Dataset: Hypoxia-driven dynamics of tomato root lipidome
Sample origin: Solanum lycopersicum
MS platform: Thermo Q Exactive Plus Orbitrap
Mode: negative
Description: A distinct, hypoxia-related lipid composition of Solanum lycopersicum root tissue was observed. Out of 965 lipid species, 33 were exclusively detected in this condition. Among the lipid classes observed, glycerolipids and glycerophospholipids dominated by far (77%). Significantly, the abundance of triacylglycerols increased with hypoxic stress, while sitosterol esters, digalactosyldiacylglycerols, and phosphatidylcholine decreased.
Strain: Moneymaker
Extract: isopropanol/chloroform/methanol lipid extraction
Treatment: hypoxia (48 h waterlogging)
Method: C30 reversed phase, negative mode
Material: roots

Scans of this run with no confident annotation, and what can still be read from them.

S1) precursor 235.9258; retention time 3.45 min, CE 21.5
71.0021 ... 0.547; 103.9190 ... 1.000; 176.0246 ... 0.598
Reads as inorganic or metal-containing ion. A better scan would help confirm this.

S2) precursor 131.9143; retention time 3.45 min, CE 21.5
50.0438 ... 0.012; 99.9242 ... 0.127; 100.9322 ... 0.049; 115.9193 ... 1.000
Reads as inorganic or metal-containing ion. A better scan would help confirm this.

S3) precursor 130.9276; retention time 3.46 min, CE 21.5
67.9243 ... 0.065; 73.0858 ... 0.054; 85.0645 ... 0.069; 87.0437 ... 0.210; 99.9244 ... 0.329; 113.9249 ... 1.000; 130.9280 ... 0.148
Reads as inorganic or metal-containing ion.

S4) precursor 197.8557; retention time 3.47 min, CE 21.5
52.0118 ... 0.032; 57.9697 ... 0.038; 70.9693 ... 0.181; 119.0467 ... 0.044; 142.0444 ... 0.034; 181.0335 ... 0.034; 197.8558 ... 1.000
Reads as inorganic or metal-containing ion. A better scan would help confirm this.

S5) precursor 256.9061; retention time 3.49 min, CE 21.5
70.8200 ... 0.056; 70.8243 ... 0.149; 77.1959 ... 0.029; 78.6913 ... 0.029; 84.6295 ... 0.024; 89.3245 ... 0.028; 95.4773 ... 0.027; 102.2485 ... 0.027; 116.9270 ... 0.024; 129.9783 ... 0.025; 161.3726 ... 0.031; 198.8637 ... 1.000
Reads as inorganic or metal-containing ion. A better scan would help confirm this.

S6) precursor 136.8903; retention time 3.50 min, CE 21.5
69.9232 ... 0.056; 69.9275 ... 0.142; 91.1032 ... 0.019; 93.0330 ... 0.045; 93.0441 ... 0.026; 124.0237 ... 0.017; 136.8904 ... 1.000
Reads as inorganic or metal-containing ion. A better scan would help confirm this.

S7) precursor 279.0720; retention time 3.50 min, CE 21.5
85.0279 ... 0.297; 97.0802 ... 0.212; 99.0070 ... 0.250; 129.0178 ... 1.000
Ion formula probably C10H15O9-. A better scan would help confirm this. Much of the strong signal is not assigned to this ion.

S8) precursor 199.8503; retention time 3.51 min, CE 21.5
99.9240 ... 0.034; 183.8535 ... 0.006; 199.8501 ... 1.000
Reads as inorganic or metal-containing ion. A better scan would help confirm this.
